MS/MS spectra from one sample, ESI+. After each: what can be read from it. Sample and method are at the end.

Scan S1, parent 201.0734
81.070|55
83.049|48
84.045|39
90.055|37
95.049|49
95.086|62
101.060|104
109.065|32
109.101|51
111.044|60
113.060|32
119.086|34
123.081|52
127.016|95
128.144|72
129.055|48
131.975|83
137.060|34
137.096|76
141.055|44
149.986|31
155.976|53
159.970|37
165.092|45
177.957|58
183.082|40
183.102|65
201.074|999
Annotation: Best ion formula, uncertain: C7H14NaO5+. This scan alone may not settle the call. Elutes at 1.7 min.

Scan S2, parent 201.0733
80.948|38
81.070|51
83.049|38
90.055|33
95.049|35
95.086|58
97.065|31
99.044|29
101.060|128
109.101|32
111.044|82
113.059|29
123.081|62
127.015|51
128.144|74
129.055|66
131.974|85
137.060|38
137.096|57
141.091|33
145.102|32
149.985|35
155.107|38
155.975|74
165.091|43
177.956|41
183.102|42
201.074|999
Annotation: Best ion formula, uncertain: C7H14NaO5+. This scan alone may not settle the call. Elutes at 1.8 min.

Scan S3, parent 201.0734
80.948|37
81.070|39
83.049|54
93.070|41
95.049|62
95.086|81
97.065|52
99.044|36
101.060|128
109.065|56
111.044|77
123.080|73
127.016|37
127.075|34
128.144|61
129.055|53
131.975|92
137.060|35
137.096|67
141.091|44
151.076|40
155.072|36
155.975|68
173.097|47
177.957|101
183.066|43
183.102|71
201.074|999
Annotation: Best ion formula, uncertain: C7H14NaO5+. This scan alone may not settle the call. Elutes at 1.9 min.

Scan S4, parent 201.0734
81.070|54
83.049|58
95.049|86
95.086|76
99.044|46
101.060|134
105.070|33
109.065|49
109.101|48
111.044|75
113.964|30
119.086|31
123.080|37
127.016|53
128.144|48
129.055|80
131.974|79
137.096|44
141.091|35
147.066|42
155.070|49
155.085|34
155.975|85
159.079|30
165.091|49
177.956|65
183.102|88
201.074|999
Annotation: Best ion formula, uncertain: C7H14NaO5+. This scan alone may not settle the call. Elutes at 2.0 min.

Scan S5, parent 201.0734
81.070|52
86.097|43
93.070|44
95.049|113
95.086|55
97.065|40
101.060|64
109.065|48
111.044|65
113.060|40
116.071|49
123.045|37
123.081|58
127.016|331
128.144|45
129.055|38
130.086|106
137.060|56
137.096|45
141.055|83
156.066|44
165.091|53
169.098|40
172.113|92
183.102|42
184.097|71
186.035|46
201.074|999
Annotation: Fragments with one fitting formula: 156.066 C7H10NO3+, 129.055 C6H9O3+, 101.060 C5H9O2+. Elutes at 2.2 min.

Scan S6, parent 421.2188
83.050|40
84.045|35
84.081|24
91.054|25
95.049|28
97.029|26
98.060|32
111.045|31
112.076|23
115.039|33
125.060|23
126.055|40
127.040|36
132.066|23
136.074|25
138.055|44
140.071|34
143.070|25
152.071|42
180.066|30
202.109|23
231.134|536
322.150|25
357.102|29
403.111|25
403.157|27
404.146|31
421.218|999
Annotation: Fragments with one fitting formula: 152.071 C8H10NO2+, 140.071 C7H10NO2+, 138.055 C7H8NO2+, 127.040 C6H7O3+, 126.055 C6H8NO2+, 115.039 C5H7O3+, 111.045 C6H7O2+, 98.060 C5H8NO+, 95.049 C6H7O+, 84.045 C4H6NO+, 83.050 C5H7O+. Ranked ion formulas (unconfirmed): C18H33N2O9+ (80% of fragment height). Elutes at 2.2 min.

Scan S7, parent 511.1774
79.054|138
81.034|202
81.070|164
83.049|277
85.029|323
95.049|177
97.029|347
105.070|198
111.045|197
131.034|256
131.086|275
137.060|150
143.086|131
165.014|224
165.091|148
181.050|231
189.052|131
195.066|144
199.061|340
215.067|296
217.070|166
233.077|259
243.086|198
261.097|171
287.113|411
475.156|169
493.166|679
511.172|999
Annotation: Mass differences fit H2O to 493.166, 2 H2O to 475.156. Fragments with one fitting formula: 165.091 C10H13O2+, 143.086 C11H11+, 131.086 C10H11+, 131.034 C5H7O4+, 111.045 C6H7O2+, 105.070 C8H9+, 97.029 C5H5O2+, 95.049 C6H7O+, 85.029 C4H5O2+, 83.049 C5H7O+, 81.070 C6H9+, 81.034 C5H5O+, 79.054 C6H7+. Elutes at 2.3 min.

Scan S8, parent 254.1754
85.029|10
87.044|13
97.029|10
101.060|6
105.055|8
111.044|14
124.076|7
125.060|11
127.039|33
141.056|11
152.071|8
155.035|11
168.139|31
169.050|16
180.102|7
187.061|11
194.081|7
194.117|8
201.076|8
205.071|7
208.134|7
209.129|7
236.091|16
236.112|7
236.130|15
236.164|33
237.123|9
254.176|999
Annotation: Best ion formula, uncertain: C14H24NO3+. Another ion of the same compound would help confirm this. Confidence 0.87. Elutes at 2.3 min.
Peak assignments: 85.029 C4H5O2+; 87.044 C4H7O2+; 97.029 C5H5O2+; 101.060 C5H9O2+; 105.055 C4H9O3+; 111.044 C6H7O2+; 124.076 C7H10NO+; 125.060 C7H9O2+; 127.039 C6H7O3+; 141.056 C7H9O3+; 152.071 C8H10NO2+; 168.139 C10H18NO+ loss of C4H6O2; 180.102 C10H14NO2+ loss of C4H10O; 194.117 C11H16NO2+ loss of C3H8O; 208.134 C12H18NO2+ loss of C2H6O; 236.164 C14H22NO2+ loss of H2O; 254.176 C14H24NO3+ (precursor)

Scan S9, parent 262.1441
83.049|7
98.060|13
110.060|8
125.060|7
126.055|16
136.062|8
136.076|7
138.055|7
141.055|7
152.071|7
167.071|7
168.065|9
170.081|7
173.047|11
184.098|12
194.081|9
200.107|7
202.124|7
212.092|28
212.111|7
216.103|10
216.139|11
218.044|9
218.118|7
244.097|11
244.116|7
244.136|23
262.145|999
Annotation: Best ion formula, uncertain: C15H20NO3+. Confidence 0.88. Elutes at 2.3 min.
Peak assignments: 83.049 C5H7O+; 98.060 C5H8NO+; 110.060 C6H8NO+; 125.060 C7H9O2+; 126.055 C6H8NO2+; 136.076 C8H10NO+; 138.055 C7H8NO2+; 141.055 C7H9O3+; 152.071 C8H10NO2+; 167.071 C9H11O3+ loss of C6H9N; 168.065 C8H10NO3+ loss of C7H10; 170.081 C8H12NO3+ loss of C7H8; 173.047 C10H7NO2+•; 184.098 C9H14NO3+ loss of C6H6; 194.081 C10H12NO3+ loss of C5H8; 200.107 C13H14NO+ loss of C2H6O2; 202.124 C13H16NO+ loss of C2H4O2; 216.103 C13H14NO2+ loss of C2H6O; 216.139 C14H18NO+ loss of CH2O2; 218.118 C13H16NO2+ loss of C2H4O; 262.145 C15H20NO3+ (precursor)

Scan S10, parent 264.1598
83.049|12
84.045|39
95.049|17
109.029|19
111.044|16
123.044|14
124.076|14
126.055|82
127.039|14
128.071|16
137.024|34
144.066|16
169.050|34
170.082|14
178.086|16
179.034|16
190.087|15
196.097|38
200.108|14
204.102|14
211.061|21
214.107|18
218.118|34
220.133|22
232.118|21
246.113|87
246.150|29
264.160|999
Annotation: Best ion formula, uncertain: C15H22NO3+. Confidence 0.81. Elutes at 2.4 min.
Peak assignments: 83.049 C5H7O+; 84.045 C4H6NO+; 95.049 C6H7O+; 109.029 C6H5O2+; 111.044 C6H7O2+; 123.044 C7H7O2+; 124.076 C7H10NO+; 126.055 C6H8NO2+; 127.039 C6H7O3+; 128.071 C6H10NO2+; 137.024 C7H5O3+; 144.066 C6H10NO3+; 170.082 C8H12NO3+ loss of C7H10; 178.086 C10H12NO2+ loss of C5H10O; 190.087 C11H12NO2+ loss of C4H10O; 196.097 C10H14NO3+ loss of C5H8; 200.108 C13H14NO+ loss of C2H8O2; 204.102 C12H14NO2+ loss of C3H8O; 218.118 C13H16NO2+ loss of C2H6O; 220.133 C13H18NO2+ loss of C2H4O; 264.160 C15H22NO3+ (precursor)

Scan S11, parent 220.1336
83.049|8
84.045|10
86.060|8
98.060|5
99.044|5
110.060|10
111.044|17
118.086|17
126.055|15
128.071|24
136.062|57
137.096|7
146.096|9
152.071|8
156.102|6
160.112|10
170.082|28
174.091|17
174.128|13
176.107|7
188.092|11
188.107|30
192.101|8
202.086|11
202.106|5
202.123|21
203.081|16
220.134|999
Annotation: Best ion formula, uncertain: C13H18NO2+. Confidence 0.79. Elutes at 2.5 min.
Peak assignments: 83.049 C5H7O+; 84.045 C4H6NO+; 86.060 C4H8NO+; 98.060 C5H8NO+; 99.044 C5H7O2+; 110.060 C6H8NO+; 111.044 C6H7O2+; 118.086 C5H12NO2+; 126.055 C6H8NO2+ loss of C7H10; 128.071 C6H10NO2+ loss of C7H8; 137.096 C9H13O+ loss of C4H5NO; 146.096 C10H12N+ loss of C3H6O2; 152.071 C8H10NO2+ loss of C5H8; 156.102 C8H14NO2+ loss of C5H4; 160.112 C11H14N+ loss of C2H4O2; 174.091 C11H12NO+ loss of C2H6O; 174.128 C12H16N+ loss of CH2O2; 176.107 C11H14NO+ loss of C2H4O; 188.107 C12H14NO+ loss of CH4O; 202.123 C13H16NO+ loss of H2O; 220.134 C13H18NO2+ (precursor)

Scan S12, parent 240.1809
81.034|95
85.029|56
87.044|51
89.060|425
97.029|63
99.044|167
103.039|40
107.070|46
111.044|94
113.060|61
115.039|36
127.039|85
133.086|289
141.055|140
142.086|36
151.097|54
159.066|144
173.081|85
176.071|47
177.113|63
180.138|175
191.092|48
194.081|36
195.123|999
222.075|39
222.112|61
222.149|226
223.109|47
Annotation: Likely formula C10H22O5 ([M+NH4]+, ion C10H26NO5+). Likely class: Organooxygen compounds. This scan alone may not settle the call. Confidence 0.88. Elutes at 2.5 min.
Ranked candidates for C10H22O5 [M+NH4]+: 0.39 3,6,9,12-Tetraoxatetradecan-1-ol, CCOCCOCCOCCOCCO; 0.61 other
Peak assignments: 81.034 C5H5O+; 85.029 C4H5O2+; 87.044 C4H7O2+; 89.060 C4H9O2+; 97.029 C5H5O2+; 99.044 C5H7O2+; 107.070 C4H11O3+; 111.044 C6H7O2+; 113.060 C6H9O2+; 151.097 C6H15O4+ loss of C4H11NO; 177.113 C8H17O4+ loss of C2H9NO; 195.123 C8H19O5+ loss of C2H7N

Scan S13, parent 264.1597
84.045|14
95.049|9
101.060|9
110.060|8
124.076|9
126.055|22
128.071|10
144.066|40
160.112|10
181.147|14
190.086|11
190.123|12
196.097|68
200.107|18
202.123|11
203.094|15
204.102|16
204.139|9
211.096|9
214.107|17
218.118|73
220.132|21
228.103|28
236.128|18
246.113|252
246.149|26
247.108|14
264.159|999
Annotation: Best ion formula, uncertain: C15H22NO3+. Elutes at 2.5 min.

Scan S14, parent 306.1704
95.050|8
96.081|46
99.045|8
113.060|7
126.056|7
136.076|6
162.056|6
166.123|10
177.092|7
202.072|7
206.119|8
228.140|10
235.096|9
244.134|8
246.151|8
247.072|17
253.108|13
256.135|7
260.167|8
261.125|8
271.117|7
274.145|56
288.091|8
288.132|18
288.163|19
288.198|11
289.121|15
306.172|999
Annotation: Likely formula C17H23NO4 ([M+H]+, ion C17H24NO4+). Confidence 0.77. Elutes at 2.5 min.
Ranked candidates for C17H23NO4 [M+H]+: 0.09 COC1CC=C2CCN3CCCC4(O)COC(=O)C=C4C23C1; 0.04 COC1CC=C2CCN3CCCC4(CO)OC(=O)C=C4C23C1; 0.87 other
Peak assignments: 95.050 C6H7O+; 96.081 C6H10N+; 99.045 C5H7O2+; 113.060 C6H9O2+; 126.056 C6H8NO2+; 136.076 C8H10NO+; 162.056 C9H8NO2+; 166.123 C10H16NO+; 177.092 C11H13O2+; 206.119 C12H16NO2+; 235.096 C13H15O4+ loss of C4H9N; 244.134 C15H18NO2+ loss of C2H6O2; 274.145 C16H20NO3+ loss of CH4O; 306.172 C17H24NO4+ (precursor)

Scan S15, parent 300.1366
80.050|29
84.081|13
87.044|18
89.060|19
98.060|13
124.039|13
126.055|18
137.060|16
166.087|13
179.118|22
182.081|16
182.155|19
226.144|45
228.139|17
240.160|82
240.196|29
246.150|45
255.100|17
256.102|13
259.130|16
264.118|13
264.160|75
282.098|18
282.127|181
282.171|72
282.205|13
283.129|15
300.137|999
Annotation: Best ion formula, uncertain: C15H23ClNO3+. This scan alone may not settle the call. Confidence 0.71. Elutes at 2.6 min.
Peak assignments: 80.050 C5H6N+; 84.081 C5H10N+; 87.044 C4H7O2+; 98.060 C5H8NO+; 124.039 C6H6NO2+; 126.055 C6H8NO2+; 137.060 C8H9O2+; 166.087 C9H12NO2+; 182.081 C9H12NO3+; 182.155 C11H20NO+; 226.144 C12H20NO3+ loss of C3H3Cl; 228.139 C15H18NO+ loss of H5ClO2; 240.160 C13H22NO3+ loss of C2HCl; 246.150 C15H20NO2+ loss of H3ClO; 264.160 C15H22NO3+ loss of HCl; 282.127 C15H21ClNO2+ loss of H2O; 300.137 C15H23ClNO3+ (precursor)

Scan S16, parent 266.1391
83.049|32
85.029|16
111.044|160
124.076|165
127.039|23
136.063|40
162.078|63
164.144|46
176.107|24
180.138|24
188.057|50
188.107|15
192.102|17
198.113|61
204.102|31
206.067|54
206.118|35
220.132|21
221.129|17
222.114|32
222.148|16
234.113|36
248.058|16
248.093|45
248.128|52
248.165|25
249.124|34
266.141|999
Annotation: Mass differences fit H2O to 248.128, CH4O to 234.113, C2H4O2 to 206.118, C3H2O3 to 180.138. Fragments with one fitting formula: 164.144 C11H18N+, 162.078 C7H8N5+, 127.039 C6H7O3+, 124.076 C7H10NO+, 111.044 C6H7O2+, 85.029 C4H5O2+, 83.049 C5H7O+. Elutes at 2.6 min.

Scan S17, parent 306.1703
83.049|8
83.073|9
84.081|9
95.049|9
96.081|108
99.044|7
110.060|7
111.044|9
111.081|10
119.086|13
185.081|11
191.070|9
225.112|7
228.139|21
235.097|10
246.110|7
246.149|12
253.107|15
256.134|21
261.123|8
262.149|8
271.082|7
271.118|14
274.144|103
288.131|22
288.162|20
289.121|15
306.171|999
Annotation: [M+H]+ of C17H23NO4; a weak lead is COC1CC=C2CCN3CCCC4(O)COC(=O)C=C4C23C1 or something close to it. Confidence 0.50. Elutes at 2.6 min.
Ranked candidates for C17H23NO4 [M+H]+: 0.19 COC1CC=C2CCN3CCCC4(O)COC(=O)C=C4C23C1; 0.81 other
Peak assignments: 83.049 C5H7O+; 84.081 C5H10N+; 95.049 C6H7O+; 96.081 C6H10N+; 99.044 C5H7O2+; 110.060 C6H8NO+; 111.044 C6H7O2+; 111.081 C7H11O+; 119.086 C9H11+; 185.081 C9H13O4+; 225.112 C12H17O4+ loss of C5H7N; 228.139 C15H18NO+ loss of C2H6O3; 235.097 C13H15O4+ loss of C4H9N; 246.149 C15H20NO2+ loss of C2H4O2; 256.134 C16H18NO2+ loss of CH6O2; 274.144 C16H20NO3+ loss of CH4O; 306.171 C17H24NO4+ (precursor)

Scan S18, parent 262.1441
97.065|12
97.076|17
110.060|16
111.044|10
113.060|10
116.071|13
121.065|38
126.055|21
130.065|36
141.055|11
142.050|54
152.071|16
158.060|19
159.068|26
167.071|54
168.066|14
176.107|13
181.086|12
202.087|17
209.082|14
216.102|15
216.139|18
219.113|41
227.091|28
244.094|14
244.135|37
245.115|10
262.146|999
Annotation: Mass differences fit CH2O2 to 216.139, C2H6O to 216.102. Fragments with one fitting formula: 168.066 C8H10NO3+, 167.071 C9H11O3+, 152.071 C8H10NO2+, 142.050 C6H8NO3+, 141.055 C7H9O3+, 130.065 C9H8N+, 126.055 C6H8NO2+, 121.065 C8H9O+, 116.071 C5H10NO2+, 113.060 C6H9O2+, 111.044 C6H7O2+, 110.060 C6H8NO+, 97.076 C5H9N2+, 97.065 C6H9O+. Elutes at 2.7 min.

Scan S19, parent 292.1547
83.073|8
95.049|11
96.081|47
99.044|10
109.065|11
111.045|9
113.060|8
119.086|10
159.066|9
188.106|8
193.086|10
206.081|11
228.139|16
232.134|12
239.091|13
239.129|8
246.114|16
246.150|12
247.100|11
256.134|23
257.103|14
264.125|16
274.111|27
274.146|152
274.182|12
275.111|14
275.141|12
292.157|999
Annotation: Mass differences fit 2 H2O to 256.134, CH2O2 + H2O to 228.139. Fragments with one fitting formula: 159.066 C7H11O4+, 119.086 C9H11+, 113.060 C6H9O2+, 111.045 C6H7O2+, 109.065 C7H9O+, 99.044 C5H7O2+, 96.081 C6H10N+, 95.049 C6H7O+. Elutes at 2.7 min.

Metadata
Acquired on: Q Exactive
Study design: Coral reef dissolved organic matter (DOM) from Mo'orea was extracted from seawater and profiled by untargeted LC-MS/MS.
Sample metadata: method: Q Exactive LC-MS/MS, PPL extract; run type: standard
Dataset: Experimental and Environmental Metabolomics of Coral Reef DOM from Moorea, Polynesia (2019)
